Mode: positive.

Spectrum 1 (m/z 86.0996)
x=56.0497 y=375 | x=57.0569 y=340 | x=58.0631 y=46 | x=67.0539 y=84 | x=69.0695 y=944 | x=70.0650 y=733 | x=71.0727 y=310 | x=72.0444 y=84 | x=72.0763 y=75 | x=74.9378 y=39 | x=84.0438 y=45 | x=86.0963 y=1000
Unknown. It comes off at 7.8 min.

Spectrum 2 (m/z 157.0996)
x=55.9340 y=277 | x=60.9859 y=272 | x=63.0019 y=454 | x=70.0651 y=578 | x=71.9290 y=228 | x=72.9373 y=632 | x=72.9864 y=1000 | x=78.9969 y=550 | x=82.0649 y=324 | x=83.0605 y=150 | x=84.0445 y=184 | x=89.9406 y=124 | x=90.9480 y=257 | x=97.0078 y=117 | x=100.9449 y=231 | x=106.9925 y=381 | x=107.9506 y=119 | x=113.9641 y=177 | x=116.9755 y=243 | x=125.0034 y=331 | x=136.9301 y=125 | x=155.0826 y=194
Unassigned. It comes off at 7.6 min.

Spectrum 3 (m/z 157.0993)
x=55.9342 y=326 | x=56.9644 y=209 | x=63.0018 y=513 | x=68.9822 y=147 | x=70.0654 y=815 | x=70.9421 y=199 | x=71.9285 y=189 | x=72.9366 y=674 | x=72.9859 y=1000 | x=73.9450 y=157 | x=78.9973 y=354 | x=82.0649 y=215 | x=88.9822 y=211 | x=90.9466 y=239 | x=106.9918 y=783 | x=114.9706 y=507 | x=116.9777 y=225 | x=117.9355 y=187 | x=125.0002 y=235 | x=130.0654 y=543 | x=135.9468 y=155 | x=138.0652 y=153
Neutral losses: C2H5NO2 to 82.0649. Low-mass fragments fit 70.0654 C4H8N+. It comes off at 7.6 min.

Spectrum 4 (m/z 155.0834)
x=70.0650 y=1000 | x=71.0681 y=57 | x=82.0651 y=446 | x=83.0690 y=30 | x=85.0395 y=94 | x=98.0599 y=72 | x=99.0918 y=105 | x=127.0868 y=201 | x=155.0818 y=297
Neutral losses: CO to 127.0868. Fragments: 82.0651 C5H8N+, 70.0650 C4H8N+. [M+H]+ of C7H10N2O2; probably Cyclo-prolylglycine, O=C1NCC(=O)N2CCCC12 or a near isomer. It comes off at 8.1 min.
Ranked candidates for C7H10N2O2 [M+H]+: 0.39 Cyclo-prolylglycine, O=C1NCC(=O)N2CCCC12 | 0.61 not listed

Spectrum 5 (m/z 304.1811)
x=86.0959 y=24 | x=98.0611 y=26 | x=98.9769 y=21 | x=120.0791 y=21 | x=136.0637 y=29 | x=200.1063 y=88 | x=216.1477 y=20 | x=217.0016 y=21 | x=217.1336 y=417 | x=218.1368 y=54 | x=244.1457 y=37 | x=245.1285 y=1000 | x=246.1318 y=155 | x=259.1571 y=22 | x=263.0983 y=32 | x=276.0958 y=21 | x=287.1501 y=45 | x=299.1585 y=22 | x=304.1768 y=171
[M+H]+ of C15H21N5O2; a weak lead is N=C(N)NCCCC1NC(=O)C(Cc2ccccc2)NC1=O or something close to it. It comes off at 7.2 min.
Ranked candidates for C15H21N5O2 [M+H]+: 0.43 N=C(N)NCCCC1NC(=O)C(Cc2ccccc2)NC1=O | 0.57 not listed

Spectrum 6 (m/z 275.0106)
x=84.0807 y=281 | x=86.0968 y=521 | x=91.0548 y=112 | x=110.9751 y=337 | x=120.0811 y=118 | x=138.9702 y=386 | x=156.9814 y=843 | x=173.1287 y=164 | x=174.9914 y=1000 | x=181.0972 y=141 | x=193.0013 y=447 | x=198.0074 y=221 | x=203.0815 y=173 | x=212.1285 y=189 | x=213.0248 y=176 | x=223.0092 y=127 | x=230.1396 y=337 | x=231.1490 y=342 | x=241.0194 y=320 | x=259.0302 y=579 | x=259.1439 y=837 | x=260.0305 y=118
Neutral losses: H2S to 241.0194. It comes off at 8.0 min.

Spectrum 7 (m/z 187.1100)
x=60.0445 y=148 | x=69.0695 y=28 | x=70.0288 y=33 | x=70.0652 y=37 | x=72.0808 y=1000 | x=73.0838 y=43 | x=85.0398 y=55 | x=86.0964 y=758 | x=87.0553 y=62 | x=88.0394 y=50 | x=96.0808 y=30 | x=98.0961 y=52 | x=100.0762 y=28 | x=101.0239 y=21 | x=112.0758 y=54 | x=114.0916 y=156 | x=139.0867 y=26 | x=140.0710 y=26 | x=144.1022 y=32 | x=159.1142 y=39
C8H15N2O3+; most likely C8H14N2O3 as [M+H]+. No structure assigned. It comes off at 8.0 min.
Ranked candidates for C8H14N2O3 [M+H]+: 0.19 3-(hydroxymethyl)-6-propan-2-ylpiperazine-2,5-dione, CC(C)C1NC(=O)C(CO)NC1=O | 0.81 not listed

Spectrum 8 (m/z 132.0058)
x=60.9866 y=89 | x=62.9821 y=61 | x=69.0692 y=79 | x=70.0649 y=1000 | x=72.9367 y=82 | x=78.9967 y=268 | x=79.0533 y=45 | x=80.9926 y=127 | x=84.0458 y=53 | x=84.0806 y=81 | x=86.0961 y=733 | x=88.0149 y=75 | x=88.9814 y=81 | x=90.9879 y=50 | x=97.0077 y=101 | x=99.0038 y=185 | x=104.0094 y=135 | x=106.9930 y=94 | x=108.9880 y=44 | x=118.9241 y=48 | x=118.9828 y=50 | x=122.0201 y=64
Neutral losses: CO to 104.0094. It comes off at 7.2 min.

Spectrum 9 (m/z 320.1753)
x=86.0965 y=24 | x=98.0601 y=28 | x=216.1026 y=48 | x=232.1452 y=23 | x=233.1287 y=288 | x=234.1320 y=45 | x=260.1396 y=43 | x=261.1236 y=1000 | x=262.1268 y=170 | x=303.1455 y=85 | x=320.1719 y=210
Peaks explained: 303.1455 C15H19N4O3+, 261.1236 C14H17N2O3+, 233.1287 C13H17N2O2+. [M+H]+ of C15H21N5O3; a weak lead is N=C(N)NCCCC1NC(=O)C(Cc2ccc(O)cc2)NC1=O or something close to it. Likely class: Carboxylic acids and derivatives. It comes off at 7.9 min.
Ranked candidates for C15H21N5O3 [M+H]+: 0.68 N=C(N)NCCCC1NC(=O)C(Cc2ccc(O)cc2)NC1=O | 0.32 not listed

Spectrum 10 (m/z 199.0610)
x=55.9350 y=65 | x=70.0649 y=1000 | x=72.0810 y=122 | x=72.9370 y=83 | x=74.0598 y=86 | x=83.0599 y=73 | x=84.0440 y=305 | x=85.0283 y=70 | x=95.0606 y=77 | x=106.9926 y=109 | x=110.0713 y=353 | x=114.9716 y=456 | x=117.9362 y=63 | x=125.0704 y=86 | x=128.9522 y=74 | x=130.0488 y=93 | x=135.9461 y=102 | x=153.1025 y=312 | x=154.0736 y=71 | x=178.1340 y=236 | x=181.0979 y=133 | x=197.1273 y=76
Low-mass fragments fit 95.0606 C5H7N2+, 85.0283 C4H5O2+, 84.0440 C4H6NO+, 83.0599 C4H7N2+, 70.0649 C4H8N+. It comes off at 7.5 min.

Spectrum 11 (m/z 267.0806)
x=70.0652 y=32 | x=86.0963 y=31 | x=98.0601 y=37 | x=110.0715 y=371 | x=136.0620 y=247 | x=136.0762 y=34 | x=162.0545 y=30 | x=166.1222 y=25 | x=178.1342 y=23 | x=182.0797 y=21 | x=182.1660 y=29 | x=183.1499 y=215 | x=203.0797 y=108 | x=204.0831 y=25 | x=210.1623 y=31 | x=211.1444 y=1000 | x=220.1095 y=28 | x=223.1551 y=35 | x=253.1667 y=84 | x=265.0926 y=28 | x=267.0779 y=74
Low-mass fragments fit 136.0620 C5H6N5+. It comes off at 8.0 min.

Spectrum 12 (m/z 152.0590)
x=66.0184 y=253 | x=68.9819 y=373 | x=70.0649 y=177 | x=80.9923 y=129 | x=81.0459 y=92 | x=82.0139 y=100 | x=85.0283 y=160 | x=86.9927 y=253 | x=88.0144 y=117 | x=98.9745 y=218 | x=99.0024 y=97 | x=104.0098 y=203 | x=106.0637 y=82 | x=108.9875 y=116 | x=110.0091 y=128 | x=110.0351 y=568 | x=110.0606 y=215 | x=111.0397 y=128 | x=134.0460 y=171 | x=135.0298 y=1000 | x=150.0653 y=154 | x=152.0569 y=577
Neutral losses: H2O to 134.0460. Low-mass fragments fit 110.0606 C6H8NO+, 85.0283 C4H5O2+, 70.0649 C4H8N+. It comes off at 7.5 min.

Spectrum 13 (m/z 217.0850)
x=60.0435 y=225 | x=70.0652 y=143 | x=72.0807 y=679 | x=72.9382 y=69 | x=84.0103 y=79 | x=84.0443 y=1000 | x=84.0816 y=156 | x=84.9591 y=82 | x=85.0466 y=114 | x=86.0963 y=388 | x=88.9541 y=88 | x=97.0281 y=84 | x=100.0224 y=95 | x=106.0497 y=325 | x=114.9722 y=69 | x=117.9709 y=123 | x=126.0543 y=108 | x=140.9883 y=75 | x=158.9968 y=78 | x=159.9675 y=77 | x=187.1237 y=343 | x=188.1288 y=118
Low-mass fragments fit 97.0281 C5H5O2+, 86.0963 C5H12N+, 84.0443 C4H6NO+, 72.0807 C4H10N+, 70.0652 C4H8N+. It comes off at 7.5 min.

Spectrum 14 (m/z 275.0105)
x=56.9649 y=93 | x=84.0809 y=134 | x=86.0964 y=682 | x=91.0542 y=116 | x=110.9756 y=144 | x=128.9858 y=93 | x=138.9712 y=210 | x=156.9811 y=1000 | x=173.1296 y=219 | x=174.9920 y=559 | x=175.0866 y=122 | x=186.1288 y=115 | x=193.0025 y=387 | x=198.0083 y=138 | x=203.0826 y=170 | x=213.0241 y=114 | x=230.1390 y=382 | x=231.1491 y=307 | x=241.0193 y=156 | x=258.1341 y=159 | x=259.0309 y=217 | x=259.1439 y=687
Neutral losses: H2S to 241.0193. It comes off at 7.9 min.

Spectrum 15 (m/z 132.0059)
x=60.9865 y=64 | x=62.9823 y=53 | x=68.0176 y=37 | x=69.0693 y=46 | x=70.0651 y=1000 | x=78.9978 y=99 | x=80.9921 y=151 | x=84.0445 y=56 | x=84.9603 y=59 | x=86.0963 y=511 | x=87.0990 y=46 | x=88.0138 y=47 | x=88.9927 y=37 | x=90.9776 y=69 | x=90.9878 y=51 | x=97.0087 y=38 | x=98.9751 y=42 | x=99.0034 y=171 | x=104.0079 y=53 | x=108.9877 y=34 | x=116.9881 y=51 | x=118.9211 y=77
No annotation. It comes off at 7.3 min.

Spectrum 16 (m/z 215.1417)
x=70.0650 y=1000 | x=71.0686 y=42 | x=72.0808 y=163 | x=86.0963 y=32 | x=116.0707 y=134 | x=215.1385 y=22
[M+H]+ of C10H18N2O3; a weak lead is H-Pro-Val-OH, CC(C)C(NC(=O)C1CCCN1)C(=O)O or something close to it. It comes off at 7.9 min.
Ranked candidates for C10H18N2O3 [M+H]+: 0.52 H-Pro-Val-OH, CC(C)C(NC(=O)C1CCCN1)C(=O)O | 0.48 not listed

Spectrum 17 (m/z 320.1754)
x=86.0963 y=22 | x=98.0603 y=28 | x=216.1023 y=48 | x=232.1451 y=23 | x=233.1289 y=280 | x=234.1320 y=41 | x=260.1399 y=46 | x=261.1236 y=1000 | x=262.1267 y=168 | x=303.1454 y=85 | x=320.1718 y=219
[M+H]+ of C15H21N5O3; a weak lead is N=C(N)NCCCC1NC(=O)C(Cc2ccc(O)cc2)NC1=O or something close to it. It comes off at 7.9 min.
Ranked candidates for C15H21N5O3 [M+H]+: 0.68 N=C(N)NCCCC1NC(=O)C(Cc2ccc(O)cc2)NC1=O | 0.32 not listed

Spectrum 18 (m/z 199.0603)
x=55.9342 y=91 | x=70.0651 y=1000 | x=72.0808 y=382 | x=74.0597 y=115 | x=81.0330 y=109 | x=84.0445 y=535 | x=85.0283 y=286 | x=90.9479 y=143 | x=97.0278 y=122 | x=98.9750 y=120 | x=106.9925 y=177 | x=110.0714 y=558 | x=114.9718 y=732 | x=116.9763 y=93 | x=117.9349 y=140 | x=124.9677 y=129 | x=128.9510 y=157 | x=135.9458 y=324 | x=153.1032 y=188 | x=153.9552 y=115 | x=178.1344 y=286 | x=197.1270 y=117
Low-mass fragments fit 85.0283 C4H5O2+. It comes off at 7.6 min.

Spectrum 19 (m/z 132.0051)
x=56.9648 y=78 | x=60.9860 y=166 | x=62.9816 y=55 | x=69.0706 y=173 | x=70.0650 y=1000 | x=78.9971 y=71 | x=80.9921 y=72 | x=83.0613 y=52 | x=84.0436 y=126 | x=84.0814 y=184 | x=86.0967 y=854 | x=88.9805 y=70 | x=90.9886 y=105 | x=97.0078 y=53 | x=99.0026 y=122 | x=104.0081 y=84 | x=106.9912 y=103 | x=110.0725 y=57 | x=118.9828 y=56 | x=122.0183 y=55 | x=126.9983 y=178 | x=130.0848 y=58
Unassigned. It comes off at 7.2 min.

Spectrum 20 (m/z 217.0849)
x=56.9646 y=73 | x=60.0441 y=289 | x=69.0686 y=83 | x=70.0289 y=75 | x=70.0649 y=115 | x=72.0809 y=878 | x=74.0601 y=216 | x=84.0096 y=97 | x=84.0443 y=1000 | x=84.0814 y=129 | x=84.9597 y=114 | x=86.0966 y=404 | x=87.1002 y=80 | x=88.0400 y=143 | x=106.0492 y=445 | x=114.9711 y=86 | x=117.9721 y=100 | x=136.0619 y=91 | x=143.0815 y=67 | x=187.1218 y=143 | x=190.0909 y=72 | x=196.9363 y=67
Neutral losses: C5H7NO3 to 88.0400. Best ion formula, uncertain: C8H13N2O5+. This spectrum alone may not be enough to confirm it. It comes off at 7.5 min.
Ranked candidates: 0.31 O=C1CCC(C(=O)NC(CO)C(=O)O)N1 as [M+H]+ | 0.05 H-glu-ser-oh, NC(CCC(=O)O)C(=O)NC(CO)C(=O)O as [M+H-H2O]+ | 0.64 not listed

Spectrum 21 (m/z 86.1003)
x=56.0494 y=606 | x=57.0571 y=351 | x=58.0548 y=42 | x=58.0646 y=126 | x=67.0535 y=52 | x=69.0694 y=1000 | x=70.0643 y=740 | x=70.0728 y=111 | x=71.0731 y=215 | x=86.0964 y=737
No annotation. It comes off at 7.8 min.

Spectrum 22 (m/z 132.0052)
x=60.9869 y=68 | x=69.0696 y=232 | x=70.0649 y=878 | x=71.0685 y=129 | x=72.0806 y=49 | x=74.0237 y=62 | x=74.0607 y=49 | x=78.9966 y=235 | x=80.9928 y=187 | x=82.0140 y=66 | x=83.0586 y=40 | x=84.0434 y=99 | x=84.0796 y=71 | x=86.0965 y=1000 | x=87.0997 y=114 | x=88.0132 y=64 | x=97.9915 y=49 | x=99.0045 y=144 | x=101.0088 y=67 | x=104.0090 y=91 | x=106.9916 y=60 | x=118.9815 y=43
No confident match or formula. It comes off at 7.2 min.

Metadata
Mass spectrometer: maXis
Preparation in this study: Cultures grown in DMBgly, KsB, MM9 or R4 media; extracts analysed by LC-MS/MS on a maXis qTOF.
Run details: medium: MM9; run type: medium control
Data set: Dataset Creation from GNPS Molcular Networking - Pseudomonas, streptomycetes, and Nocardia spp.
